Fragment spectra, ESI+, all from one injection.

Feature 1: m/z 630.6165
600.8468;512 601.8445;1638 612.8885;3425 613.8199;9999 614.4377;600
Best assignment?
Ion formula C42H80NO2+; adduct and structure open. A better scan would help confirm this. Much of the strong signal is not assigned to this ion. It comes off at 3850 s.

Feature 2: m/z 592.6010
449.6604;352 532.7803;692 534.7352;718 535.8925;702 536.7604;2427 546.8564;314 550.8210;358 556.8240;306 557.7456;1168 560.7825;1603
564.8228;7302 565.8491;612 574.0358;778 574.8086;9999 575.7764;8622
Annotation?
Ion formula C39H78NO2+; adduct and structure open. A better scan would help confirm this. It comes off at 3866 s.

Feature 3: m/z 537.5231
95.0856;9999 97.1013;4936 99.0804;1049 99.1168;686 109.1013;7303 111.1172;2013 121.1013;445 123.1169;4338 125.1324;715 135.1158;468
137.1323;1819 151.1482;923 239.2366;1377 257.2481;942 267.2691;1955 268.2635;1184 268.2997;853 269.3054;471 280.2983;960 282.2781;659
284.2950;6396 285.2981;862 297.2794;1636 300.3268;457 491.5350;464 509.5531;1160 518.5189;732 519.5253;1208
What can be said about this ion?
Low-mass fragments fit 151.1482 C11H19+, 137.1323 C10H17+, 125.1324 C9H17+, 123.1169 C9H15+, 111.1172 C8H15+, 109.1013 C8H13+, 99.1168 C7H15+, 97.1013 C7H13+, 95.0856 C7H11+. No formula scored well. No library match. It comes off at 3829 s.

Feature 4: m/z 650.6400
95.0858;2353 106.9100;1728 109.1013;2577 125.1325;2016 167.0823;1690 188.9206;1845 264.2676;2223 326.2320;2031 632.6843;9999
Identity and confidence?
Ion formula C42H84NO3+; adduct and structure open. A better scan would help confirm this. It comes off at 3852 s.

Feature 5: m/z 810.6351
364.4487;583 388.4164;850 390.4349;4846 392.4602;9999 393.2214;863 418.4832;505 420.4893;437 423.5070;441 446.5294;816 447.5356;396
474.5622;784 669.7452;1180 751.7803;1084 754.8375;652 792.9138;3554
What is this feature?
Ion formula C47H89NO7P+; adduct and structure open. A better scan would help confirm this. Much of the strong signal is not assigned to this ion. It comes off at 3863 s.

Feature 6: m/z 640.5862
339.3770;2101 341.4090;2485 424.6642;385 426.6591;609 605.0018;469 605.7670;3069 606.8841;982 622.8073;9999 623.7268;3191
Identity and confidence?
Tentative composition C39H78NO5+. Much of the strong signal is not assigned to this ion. It comes off at 3843 s.

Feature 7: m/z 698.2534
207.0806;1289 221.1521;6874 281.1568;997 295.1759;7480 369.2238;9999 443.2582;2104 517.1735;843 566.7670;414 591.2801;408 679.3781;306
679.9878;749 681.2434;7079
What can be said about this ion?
Reads as siloxane background ion. A better scan would help confirm this. It comes off at 3843 s.

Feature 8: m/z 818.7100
124.9999;394 184.0731;9999(C5H15NO4P+) 185.0767;3147 186.0776;1857
Identity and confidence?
Tentative composition C46H97N3O6P+. A better scan would help confirm this. It comes off at 3843 s.

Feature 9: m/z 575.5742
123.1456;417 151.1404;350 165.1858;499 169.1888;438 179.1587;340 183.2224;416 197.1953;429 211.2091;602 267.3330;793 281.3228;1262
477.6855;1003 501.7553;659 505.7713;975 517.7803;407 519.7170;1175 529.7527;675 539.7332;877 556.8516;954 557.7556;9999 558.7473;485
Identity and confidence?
Ion formula C39H75O2+; adduct and structure open. This ion alone may not settle the call. It comes off at 3862 s.

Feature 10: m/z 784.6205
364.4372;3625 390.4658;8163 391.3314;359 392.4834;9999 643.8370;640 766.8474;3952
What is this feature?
Ion formula C45H87NO7P+; adduct and structure open. A better scan would help confirm this. Much of the strong signal is not assigned to this ion. It comes off at 3837 s.

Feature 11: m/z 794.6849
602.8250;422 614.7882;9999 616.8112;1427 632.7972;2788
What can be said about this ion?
Ion formula C48H92NO7+; adduct and structure open. A better scan would help confirm this. Much of the strong signal is not assigned to this ion. It comes off at 3837 s.

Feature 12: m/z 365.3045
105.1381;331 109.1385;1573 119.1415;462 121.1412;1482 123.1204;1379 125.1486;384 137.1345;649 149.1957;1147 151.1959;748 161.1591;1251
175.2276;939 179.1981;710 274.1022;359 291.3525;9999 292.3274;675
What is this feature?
Tentative composition C23H41O3+. A better scan would help confirm this. It comes off at 3865 s.

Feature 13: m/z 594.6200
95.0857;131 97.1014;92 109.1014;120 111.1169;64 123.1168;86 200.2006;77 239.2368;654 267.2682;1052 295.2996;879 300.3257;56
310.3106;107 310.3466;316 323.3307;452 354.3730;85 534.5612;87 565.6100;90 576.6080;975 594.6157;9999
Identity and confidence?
Precursor loses H2O to 576.6080. Tentative formulas, best first: C39H80NO2+ (score 0.87, explains 96%). Top candidate: [M+H]+ of C39H79NO2. Under C39H80NO2+: main product ions: 576.6080 C39H78NO+, 534.5612 C36H72NO+, 354.3730 C23H48NO+, 323.3307 C22H43O+, 310.3466 C21H44N+, 310.3106 C20H40NO+, 300.3257 C19H42NO+, 295.2996 C20H39O+, 267.2682 C18H35O+, 239.2368 C16H31O+, 200.2006 C12H26NO+, 123.1168 C9H15+, 111.1169 C8H15+, 109.1014 C8H13+, 97.1014 C7H13+, 95.0857 C7H11+. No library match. It comes off at 3868 s.

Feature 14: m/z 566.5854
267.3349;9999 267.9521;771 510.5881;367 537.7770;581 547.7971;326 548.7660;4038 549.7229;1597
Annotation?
Ion formula C37H76NO2+; adduct and structure open. A better scan would help confirm this. Much of the strong signal is not assigned to this ion. It comes off at 3838 s.

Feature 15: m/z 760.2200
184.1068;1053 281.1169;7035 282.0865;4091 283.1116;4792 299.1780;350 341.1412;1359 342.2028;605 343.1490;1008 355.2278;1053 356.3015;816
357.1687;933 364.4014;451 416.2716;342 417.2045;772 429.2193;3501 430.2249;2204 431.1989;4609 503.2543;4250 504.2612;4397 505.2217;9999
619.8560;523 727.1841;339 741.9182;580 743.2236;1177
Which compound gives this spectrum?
Reads as siloxane background ion. A better scan would help confirm this. It comes off at 3831 s.

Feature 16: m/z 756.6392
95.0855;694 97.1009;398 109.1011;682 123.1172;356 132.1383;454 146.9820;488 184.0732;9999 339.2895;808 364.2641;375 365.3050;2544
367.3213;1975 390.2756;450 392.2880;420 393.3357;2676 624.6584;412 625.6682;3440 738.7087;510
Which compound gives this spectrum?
Low-mass fragments fit 109.1011 C8H13+, 95.0855 C7H11+. No formula scored well. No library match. It comes off at 3857 s.

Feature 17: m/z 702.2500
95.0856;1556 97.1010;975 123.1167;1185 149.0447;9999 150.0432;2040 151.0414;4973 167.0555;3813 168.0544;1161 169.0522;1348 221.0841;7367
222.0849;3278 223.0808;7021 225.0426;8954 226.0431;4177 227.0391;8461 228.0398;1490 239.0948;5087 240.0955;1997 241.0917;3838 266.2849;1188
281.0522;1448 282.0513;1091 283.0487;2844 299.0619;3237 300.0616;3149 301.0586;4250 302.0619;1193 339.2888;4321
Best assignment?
Low-mass fragments fit 123.1167 C9H15+, 97.1010 C7H13+, 95.0856 C7H11+. No formula scored well. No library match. It comes off at 3851 s.

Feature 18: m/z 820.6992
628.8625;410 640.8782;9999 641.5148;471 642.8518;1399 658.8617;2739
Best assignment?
Ion formula C50H94NO7+; adduct and structure open. A better scan would help confirm this. Much of the strong signal is not assigned to this ion. It comes off at 3832 s.

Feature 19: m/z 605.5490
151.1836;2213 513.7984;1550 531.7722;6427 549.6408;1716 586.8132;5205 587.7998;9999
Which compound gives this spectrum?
Ion formula C39H73O4+; adduct and structure open. A better scan would help confirm this. It comes off at 3845 s.

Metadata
Species: Homo sapiens
Mass spectrometer: LTQ Orbitrap Velos
Sample metadata: time: 24 h; material: primary human airway epithelial cells; treatment: icMERS-CoV infection; method: lipidomics LC-MS/MS positive mode, HSS T3 column, LTQ Orbitrap Velos
Project: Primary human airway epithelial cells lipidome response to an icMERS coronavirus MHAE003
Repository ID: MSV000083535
